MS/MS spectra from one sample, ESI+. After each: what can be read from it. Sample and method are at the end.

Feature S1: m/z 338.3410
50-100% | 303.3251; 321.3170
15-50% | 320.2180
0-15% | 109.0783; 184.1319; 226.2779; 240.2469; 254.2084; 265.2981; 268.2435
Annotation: Tentative composition C22H44NO+. RT = 2502 s

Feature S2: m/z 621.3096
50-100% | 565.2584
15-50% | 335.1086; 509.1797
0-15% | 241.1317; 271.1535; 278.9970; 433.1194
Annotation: The ion is C33H51O7P2+. This scan alone may not settle the call. RT = 2410 s

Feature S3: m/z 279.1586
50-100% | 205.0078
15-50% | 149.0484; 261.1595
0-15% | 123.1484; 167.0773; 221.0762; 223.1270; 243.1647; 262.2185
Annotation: The ion is C16H23O4+. This scan alone may not settle the call. Some main peaks are unassigned, so the spectrum may be mixed. RT = 2407 s

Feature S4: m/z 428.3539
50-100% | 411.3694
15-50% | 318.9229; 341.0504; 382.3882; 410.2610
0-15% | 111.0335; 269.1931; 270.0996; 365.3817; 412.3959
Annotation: The ion is C25H50NO2S+. This scan alone may not settle the call. Some main peaks are unassigned, so the spectrum may be mixed. RT = 2476 s

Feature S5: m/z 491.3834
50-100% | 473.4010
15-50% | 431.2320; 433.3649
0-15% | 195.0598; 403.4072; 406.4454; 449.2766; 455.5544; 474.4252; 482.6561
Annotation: Tentative composition C29H51N2O4+. This scan alone may not settle the call. RT = 2451 s

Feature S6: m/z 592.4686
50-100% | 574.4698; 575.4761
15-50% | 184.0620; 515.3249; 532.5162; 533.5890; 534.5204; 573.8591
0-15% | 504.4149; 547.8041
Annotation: The ion is C32H67NO6P+. This scan alone may not settle the call. RT = 2456 s

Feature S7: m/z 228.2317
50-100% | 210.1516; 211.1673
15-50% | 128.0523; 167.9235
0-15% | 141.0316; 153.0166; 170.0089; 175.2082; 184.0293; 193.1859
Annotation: The ion is C14H30NO+. This scan alone may not settle the call. Some main peaks are unassigned, so the spectrum may be mixed. RT = 2501 s

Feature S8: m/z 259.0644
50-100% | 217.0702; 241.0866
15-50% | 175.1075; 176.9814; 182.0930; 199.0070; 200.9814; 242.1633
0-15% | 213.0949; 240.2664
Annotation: Unknown. RT = 2477 s

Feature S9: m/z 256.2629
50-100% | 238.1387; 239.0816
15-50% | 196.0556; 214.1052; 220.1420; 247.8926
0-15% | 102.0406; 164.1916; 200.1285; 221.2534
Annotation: Tentative composition C16H34NO+. This scan alone may not settle the call. Some main peaks are unassigned, so the spectrum may be mixed. RT = 2500 s

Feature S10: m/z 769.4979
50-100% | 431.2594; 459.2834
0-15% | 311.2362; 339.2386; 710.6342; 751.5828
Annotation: Tentative composition C40H75NaO10P+. RT = 2495 s.
Peaks: 459.2834: C22H45NaO6P+; 339.2386: C16H35O7+; 311.2362: C22H31O+

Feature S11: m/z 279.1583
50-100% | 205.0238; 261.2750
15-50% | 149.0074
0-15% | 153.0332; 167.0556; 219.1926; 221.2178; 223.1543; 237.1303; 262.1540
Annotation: The ion is C16H23O4+. This scan alone may not settle the call. Some main peaks are unassigned, so the spectrum may be mixed. RT = 2492 s

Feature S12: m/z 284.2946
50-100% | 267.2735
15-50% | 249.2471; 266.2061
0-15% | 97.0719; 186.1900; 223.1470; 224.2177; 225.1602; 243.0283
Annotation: Tentative composition C18H38NO+. This scan alone may not settle the call. Some main peaks are unassigned, so the spectrum may be mixed. RT = 2421 s

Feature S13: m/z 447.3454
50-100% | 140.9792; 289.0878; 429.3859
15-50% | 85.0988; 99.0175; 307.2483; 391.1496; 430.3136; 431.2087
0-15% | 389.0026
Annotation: Tentative composition C28H47O4+. Some main peaks are unassigned, so the spectrum may be mixed. RT = 2513 s

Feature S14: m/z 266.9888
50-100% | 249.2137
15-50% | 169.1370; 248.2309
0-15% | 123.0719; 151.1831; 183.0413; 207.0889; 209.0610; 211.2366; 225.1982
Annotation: Likely inorganic or metal-containing ion. This scan alone may not settle the call. RT = 2416 s

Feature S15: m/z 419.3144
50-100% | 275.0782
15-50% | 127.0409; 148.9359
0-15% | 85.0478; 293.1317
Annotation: The ion is C26H43O4+. This scan alone may not settle the call. Some main peaks are unassigned, so the spectrum may be mixed. RT = 2462 s

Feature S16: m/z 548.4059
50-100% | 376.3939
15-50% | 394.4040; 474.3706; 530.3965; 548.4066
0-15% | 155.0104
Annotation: Likely the lipid LPE O-24:2 (C29H58NO6P, [M+H]+). This scan alone may not settle the call. RT = 2482 s.
Peaks: 548.4066: C29H59NO6P+ precursor; 530.3965: C29H57NO5P+ (H2O lost); 474.3706: C26H53NO4P+ (C3H6O2 lost); 394.4040: C26H52NO+; 376.3939: C26H50N+; 155.0104: C3H8O5P+

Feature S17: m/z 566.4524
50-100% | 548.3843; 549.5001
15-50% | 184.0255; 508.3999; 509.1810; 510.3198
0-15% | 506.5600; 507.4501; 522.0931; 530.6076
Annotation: The ion is C30H65NO6P+. This scan alone may not settle the call. RT = 2449 s

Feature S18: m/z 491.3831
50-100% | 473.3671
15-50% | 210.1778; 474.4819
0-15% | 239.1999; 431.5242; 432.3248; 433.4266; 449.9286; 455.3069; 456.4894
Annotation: Tentative composition C29H51N2O4+. This scan alone may not settle the call. RT = 2506 s

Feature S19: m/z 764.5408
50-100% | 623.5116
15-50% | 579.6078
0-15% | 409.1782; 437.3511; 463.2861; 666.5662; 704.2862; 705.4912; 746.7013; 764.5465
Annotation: Tentative composition C40H79NO10P+. RT = 2493 s.
Peaks: 764.5465: C40H79NO10P+ precursor; 666.5662: C40H76NO6+ (H3PO4 lost); 579.6078: C39H79O2+; 409.1782: C21H30O6P+

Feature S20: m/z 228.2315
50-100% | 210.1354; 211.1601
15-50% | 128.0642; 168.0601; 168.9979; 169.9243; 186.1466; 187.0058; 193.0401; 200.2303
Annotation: Tentative composition C14H30NO+. Some main peaks are unassigned, so the spectrum may be mixed. RT = 2442 s

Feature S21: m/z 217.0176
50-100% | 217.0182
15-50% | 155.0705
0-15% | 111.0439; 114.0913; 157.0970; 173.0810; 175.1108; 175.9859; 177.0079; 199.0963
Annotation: Small ions: 111.0439 C6H7O2+. RT = 2419 s

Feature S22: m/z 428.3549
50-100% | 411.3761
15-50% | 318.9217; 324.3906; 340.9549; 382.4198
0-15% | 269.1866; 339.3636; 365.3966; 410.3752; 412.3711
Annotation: The ion is C25H50NO2S+. This scan alone may not settle the call. Some main peaks are unassigned, so the spectrum may be mixed. RT = 2412 s

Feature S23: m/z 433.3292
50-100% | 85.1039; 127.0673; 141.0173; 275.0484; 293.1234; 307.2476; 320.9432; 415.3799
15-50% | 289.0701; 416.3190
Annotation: Tentative composition C27H45O4+. This scan alone may not settle the call. Some main peaks are unassigned, so the spectrum may be mixed. RT = 2415 s

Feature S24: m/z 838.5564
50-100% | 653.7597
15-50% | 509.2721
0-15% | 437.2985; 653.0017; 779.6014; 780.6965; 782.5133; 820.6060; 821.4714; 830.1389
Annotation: Tentative composition C46H81NO10P+. Some main peaks are unassigned, so the spectrum may be mixed. RT = 2498 s

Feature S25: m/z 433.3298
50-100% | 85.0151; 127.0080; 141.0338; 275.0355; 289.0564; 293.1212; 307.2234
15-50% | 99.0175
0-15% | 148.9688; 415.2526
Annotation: Tentative composition C27H45O4+. This scan alone may not settle the call. Some main peaks are unassigned, so the spectrum may be mixed. RT = 2470 s

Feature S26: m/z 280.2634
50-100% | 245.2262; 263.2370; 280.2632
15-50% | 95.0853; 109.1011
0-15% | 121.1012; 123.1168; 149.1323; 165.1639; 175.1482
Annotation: Tentative composition C18H34NO+. RT = 2405 s.
Peaks: 280.2632: C18H34NO+ precursor; 263.2370: C18H31O+ (NH3 lost); 245.2262: C18H29+ (H2O + NH3 lost); 165.1639: C12H21+; 149.1323: C11H17+; 123.1168: C9H15+; 121.1012: C9H13+; 109.1011: C8H13+; 95.0853: C7H11+

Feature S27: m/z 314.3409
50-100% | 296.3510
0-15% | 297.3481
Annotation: Tentative composition C20H44NO+. This scan alone may not settle the call. RT = 2445 s

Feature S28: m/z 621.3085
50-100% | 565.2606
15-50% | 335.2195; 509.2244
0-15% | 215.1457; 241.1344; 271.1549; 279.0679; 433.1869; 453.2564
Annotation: The ion is C33H51O7P2+. This scan alone may not settle the call. RT = 2472 s

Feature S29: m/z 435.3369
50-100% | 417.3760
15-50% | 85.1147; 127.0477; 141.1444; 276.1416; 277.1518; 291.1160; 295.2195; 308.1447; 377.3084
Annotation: Unassigned. RT = 2510 s

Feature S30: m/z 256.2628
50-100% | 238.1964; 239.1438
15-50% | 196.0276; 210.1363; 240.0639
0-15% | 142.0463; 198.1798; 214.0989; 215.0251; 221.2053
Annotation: Tentative composition C16H34NO+. Some main peaks are unassigned, so the spectrum may be mixed. RT = 2440 s

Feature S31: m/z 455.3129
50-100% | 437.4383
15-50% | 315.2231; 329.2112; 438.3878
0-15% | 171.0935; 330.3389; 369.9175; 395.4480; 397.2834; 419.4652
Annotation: Tentative composition C27H44NaO4+. This scan alone may not settle the call. RT = 2434 s

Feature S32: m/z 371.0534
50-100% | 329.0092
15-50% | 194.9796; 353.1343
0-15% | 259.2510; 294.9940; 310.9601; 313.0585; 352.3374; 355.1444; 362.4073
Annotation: Likely metal adduct ion. This scan alone may not settle the call. RT = 2458 s

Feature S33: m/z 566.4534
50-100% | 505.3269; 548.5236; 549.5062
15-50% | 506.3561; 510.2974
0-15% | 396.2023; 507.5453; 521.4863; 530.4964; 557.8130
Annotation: The ion is C30H65NO6P+. This scan alone may not settle the call. Some main peaks are unassigned, so the spectrum may be mixed. RT = 2511 s

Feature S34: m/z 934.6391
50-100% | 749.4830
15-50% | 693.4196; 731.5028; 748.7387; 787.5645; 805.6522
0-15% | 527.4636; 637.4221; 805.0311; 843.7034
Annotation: Tentative composition C56H88NO10+. This scan alone may not settle the call. RT = 2474 s

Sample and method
Sample origin: Homo sapiens
Acquired on: LTQ Orbitrap Velos
Preparation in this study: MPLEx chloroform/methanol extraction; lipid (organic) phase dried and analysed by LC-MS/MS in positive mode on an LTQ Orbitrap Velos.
Treatment: icMERS-CoV infection
Time: 3 hours
Material: Calu-3 2B4 cells
Method: lipidomics, positive mode
Data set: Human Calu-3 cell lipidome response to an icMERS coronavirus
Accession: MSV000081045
